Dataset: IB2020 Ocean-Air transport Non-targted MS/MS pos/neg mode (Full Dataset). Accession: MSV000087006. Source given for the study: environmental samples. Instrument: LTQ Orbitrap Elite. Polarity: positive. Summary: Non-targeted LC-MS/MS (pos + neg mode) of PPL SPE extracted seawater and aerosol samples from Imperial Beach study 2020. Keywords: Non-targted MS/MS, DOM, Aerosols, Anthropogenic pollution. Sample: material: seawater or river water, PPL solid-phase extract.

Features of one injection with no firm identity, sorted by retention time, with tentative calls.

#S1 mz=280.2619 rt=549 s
Intense [above 50% of base peak]: 245.224 [C18H29+ (loss of H2O + NH3)]; 263.235 [C18H31O+ (loss of NH3)]; 280.261 [C18H34NO+ precursor] | Moderate [10-50%]: 81.069 [C6H9+]; 95.085 [C7H11+]; 97.100 [C7H13+]; 109.100 [C8H13+]; 123.116 [C9H15+]; 147.116 [C11H15+]; 149.131 [C11H17+]
-> A weak lead: FA 18:2 amide, C18H33NO, [M+H]+.

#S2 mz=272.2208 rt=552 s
Intense [above 50% of base peak]: 90.054 [C3H8NO2+] | Faint [below 10%]: 95.085 [C7H11+]; 109.100 [C8H13+]; 183.173
-> Likely 2-(dodecanoylamino)propanoic acid, CCCCCCCCCCCC(=O)NC(C)C(=O)O or a close isomer (C15H29NO3, [M+H]+).
Structure candidates for C15H29NO3 [M+H]+, most likely first: 2-(dodecanoylamino)propanoic acid, CCCCCCCCCCCC(=O)NC(C)C(=O)O, p=0.41; N-Dodecanoyl-N-methylglycine, CCCCCCCCCCCC(=O)N(C)CC(=O)O, p=0.17; other, p=0.42

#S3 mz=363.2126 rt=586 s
Intense [above 50% of base peak]: 363.212 [C19H32NaO5+ precursor] | Moderate [10-50%]: 71.085 [C5H11+]; 89.059 | Faint [below 10%]: 57.070 [C4H9+]; 85.100 [C6H13+]; 133.085; 139.075 [C8H11O2+]; 195.122 [C8H19O5+]; 289.156; 331.163
-> Tentative composition C19H32NaO5+.

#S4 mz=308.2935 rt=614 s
Intense [above 50% of base peak]: 273.256 [C20H33+ (loss of H2O + NH3)]; 291.266 [C20H35O+ (loss of NH3)]; 308.292 [C20H38NO+ precursor] | Moderate [10-50%]: 81.069 [C6H9+]; 83.085 [C6H11+]; 95.085 [C7H11+]; 97.100 [C7H13+]; 109.100 [C8H13+]; 123.116 [C9H15+]; 135.116 [C10H15+]
-> A weak lead: FA 20:2 amide, C20H37NO, [M+H]+.

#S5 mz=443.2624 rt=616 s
Intense [above 50% of base peak]: 125.095 [C8H13O+]; 203.127 [C10H19O4+] | Moderate [10-50%]: 97.100 [C7H13+]; 107.085 [C8H11+]; 135.079 [C9H11O+]; 153.090 [C9H13O2+]; 157.121 [C9H17O2+]
-> C23H39O8+; most likely C23H38O8 as [M+H]+. No structure assigned.

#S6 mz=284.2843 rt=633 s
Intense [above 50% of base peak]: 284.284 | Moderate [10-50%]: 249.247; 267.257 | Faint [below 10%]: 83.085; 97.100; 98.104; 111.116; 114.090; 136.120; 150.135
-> Precursor loses NH3 to 267.257, H2O + NH3 to 249.247. Fragments with one fitting formula: 83.085 C6H11+. No confident formula. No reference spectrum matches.

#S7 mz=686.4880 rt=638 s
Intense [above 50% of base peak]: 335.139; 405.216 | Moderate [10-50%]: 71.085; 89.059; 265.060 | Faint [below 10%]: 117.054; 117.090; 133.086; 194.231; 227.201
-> Fragments with one fitting formula: 117.090 C6H13O2+, 117.054 C5H9O3+, 89.059 C4H9O2+, 71.085 C5H11+. Formula candidates: C41H69NO5P+ (69% of fragment height). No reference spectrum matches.

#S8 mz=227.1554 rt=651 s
Intense [above 50% of base peak]: 135.116 [C10H15+ (loss of C4H9Cl)]; 171.092 [C10H16Cl+ (loss of C4H8)] | Moderate [10-50%]: 95.085 [C7H11+]; 129.046 [C7H10Cl+ (loss of C7H14)]; 191.178 [C14H23+ (loss of HCl)]; 227.155 [C14H24Cl+ precursor] | Faint [below 10%]: 121.100 [C9H13+]; 149.132 [C11H17+ (loss of C3H7Cl)]; 151.147 [C11H19+ (loss of C3H5Cl)]; 185.108 [C11H18Cl+ (loss of C3H6)]
-> Tentative composition C14H24Cl+.

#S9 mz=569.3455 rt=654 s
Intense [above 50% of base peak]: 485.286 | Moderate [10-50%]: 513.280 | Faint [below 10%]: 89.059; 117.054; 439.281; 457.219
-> Precursor loses C4H8 to 513.280. Fragments with one fitting formula: 117.054 C5H9O3+. No confident formula. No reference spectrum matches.

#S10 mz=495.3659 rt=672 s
Intense [above 50% of base peak]: 89.059; 133.085 | Moderate [10-50%]: 57.069 [C4H9+]; 71.085 [C5H11+]; 85.100 [C6H13+]; 177.111; 369.122; 383.138; 411.170; 439.200
-> C29H51O6+; most likely C29H50O6 as [M+H]+. No structure assigned.

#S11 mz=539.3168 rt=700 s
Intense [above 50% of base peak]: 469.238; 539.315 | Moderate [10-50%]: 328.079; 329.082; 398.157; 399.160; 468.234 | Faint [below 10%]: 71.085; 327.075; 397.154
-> Tentative composition C33H46O4P+. What was isolated is the M+2 isotope of that ion.

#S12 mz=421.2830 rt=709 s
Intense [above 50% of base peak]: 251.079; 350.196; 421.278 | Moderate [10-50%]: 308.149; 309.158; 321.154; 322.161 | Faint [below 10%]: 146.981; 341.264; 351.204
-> Formula candidates: C27H37N2O2+ (59% of fragment height). The first would be C27H36N2O2 as [M+H]+. Under C27H37N2O2+: peaks explained: 351.204 C22H27N2O2+, 309.158 C19H21N2O2+, 251.079 C15H11N2O2+. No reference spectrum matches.

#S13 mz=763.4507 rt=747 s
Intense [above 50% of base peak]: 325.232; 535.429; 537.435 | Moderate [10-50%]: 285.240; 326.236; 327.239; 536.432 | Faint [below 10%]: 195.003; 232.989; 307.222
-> Tentative composition C37H70NaO12S+. What was isolated is the M+2 isotope of that ion.
